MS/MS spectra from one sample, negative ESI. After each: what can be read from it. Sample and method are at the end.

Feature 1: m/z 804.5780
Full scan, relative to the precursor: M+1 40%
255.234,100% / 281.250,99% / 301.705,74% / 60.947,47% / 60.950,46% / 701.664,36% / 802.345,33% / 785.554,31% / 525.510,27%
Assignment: Peaks explained: 281.250 C18H33O2-, 255.234 C16H31O2-. C43H83NO10P-; most likely C42H82NO8P as [M+HCOO]-. No structure assigned. It comes off at 940 s.

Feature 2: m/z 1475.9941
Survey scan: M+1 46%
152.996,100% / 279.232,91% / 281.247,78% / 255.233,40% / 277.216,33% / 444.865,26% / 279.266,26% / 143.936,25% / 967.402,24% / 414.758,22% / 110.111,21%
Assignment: Fragment formulas: 255.233 C16H31O2-, 152.996 C3H6O5P-. Tentative composition C83H145O17P2-. It comes off at 947 s.

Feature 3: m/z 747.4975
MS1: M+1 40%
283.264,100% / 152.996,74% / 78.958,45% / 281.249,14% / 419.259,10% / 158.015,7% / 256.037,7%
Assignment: Fragment formulas: 419.259 C21H40O6P-, 283.264 C18H35O2-, 281.249 C18H33O2-. C43H72O8P-; most likely C43H73O8P as [M-H]-. No structure assigned. It comes off at 959 s.

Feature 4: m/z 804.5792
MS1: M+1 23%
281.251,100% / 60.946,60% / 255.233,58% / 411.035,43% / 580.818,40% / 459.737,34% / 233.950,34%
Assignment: Tentatively the lipid PC 34:1 (C42H82NO8P, [M+HCOO]-). It comes off at 961 s.

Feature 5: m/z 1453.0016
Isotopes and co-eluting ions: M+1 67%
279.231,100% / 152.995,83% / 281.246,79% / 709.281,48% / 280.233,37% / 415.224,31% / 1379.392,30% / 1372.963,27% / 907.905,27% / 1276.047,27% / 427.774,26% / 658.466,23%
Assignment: Tentative composition C81H145O17P2-. What was isolated is the M+1 isotope of that ion. It comes off at 976 s.

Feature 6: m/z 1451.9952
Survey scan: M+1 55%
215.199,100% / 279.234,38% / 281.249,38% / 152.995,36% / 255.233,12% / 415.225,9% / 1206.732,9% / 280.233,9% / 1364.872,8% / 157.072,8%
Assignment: Tentative composition C81H145O17P2-. A better scan would help confirm this. It comes off at 989 s.

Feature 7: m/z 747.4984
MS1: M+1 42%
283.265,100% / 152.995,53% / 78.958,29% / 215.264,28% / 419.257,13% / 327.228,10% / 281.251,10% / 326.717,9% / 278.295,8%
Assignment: Fragments: 419.257 C21H40O6P-, 283.265 C18H35O2-. C43H72O8P-; most likely C43H73O8P as [M-H]-. No structure assigned. It comes off at 991 s.

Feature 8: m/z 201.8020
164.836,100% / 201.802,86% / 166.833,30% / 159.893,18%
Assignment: Likely inorganic or metal-containing ion. It comes off at 1006 s.

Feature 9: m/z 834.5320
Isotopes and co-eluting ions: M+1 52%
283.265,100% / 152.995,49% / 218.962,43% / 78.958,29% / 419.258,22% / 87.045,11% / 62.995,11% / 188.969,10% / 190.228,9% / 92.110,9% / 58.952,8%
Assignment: C46H77NO10P-; most likely C46H78NO10P as [M-H]-. No structure assigned. Likely class: Glycerophospholipids. A better scan would help confirm this. It comes off at 1032 s.

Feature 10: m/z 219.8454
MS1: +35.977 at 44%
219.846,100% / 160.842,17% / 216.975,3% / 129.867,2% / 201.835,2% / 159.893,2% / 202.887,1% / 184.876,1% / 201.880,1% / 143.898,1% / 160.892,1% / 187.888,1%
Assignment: Likely inorganic or metal-containing ion. It comes off at 1034 s.

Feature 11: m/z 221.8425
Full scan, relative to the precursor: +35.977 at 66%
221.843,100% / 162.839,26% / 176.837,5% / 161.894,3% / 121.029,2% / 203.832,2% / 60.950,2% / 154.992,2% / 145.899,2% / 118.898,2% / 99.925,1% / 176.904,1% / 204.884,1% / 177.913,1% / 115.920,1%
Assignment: Likely inorganic or metal-containing ion. It comes off at 1035 s.

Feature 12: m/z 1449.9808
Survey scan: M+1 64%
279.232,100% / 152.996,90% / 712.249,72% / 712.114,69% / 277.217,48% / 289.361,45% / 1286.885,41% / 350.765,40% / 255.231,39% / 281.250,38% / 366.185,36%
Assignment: Main product ions: 281.250 C18H33O2-, 152.996 C3H6O5P-. Tentative composition C81H143O17P2-. It comes off at 1035 s.

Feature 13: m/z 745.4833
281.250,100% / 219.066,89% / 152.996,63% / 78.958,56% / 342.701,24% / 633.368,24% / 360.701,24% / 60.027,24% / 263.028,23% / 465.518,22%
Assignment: Fragment formulas: 281.250 C18H33O2-, 152.996 C3H6O5P-. Tentative composition C43H70O8P-. It comes off at 1058 s.

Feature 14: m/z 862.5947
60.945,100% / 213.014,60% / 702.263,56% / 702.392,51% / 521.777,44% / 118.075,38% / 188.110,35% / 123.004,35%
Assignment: Tentative composition C49H85NO9P-. A better scan would help confirm this. The spectrum may be mixed. It comes off at 1083 s.

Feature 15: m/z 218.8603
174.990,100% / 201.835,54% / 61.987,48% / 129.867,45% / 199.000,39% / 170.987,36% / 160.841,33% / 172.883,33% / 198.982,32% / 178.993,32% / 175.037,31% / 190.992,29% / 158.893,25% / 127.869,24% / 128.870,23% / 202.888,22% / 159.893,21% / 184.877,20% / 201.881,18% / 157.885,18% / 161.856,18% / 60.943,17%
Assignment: Likely inorganic or metal-containing ion. It comes off at 1126 s.

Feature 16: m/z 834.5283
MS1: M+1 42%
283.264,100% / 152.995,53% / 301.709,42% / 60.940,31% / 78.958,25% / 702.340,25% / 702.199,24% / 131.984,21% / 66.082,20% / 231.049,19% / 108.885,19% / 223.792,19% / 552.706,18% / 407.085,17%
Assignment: Tentative composition C46H77NO10P-. Some main peaks are unassigned, so the spectrum may be mixed. It comes off at 1147 s.

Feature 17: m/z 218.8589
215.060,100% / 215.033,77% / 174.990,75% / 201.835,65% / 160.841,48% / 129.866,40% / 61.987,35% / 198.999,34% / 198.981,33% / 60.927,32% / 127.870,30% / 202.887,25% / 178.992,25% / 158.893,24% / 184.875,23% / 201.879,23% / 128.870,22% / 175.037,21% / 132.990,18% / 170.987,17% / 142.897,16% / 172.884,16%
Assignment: Likely inorganic or metal-containing ion. The spectrum may be mixed. It comes off at 1152 s.

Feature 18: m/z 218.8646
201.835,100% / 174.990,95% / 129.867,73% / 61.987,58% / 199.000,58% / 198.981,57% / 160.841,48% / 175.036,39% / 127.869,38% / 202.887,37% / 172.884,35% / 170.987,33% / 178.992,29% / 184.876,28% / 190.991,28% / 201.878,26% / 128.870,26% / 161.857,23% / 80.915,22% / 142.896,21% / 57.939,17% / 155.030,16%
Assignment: Likely inorganic or metal-containing ion. It comes off at 1161 s.

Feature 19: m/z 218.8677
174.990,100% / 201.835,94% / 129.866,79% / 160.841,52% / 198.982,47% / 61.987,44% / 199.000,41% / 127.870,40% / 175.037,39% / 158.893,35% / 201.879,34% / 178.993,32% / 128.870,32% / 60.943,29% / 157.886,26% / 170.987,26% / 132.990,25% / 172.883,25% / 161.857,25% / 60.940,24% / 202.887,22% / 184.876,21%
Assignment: Likely inorganic or metal-containing ion. The spectrum may be mixed. It comes off at 1173 s.

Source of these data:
Sample origin: Danio rerio
MS platform: Thermo Q Exactive HF-X Orbitrap
Genotype: wild type
Material: muscle
Time: 4 weeks
Method: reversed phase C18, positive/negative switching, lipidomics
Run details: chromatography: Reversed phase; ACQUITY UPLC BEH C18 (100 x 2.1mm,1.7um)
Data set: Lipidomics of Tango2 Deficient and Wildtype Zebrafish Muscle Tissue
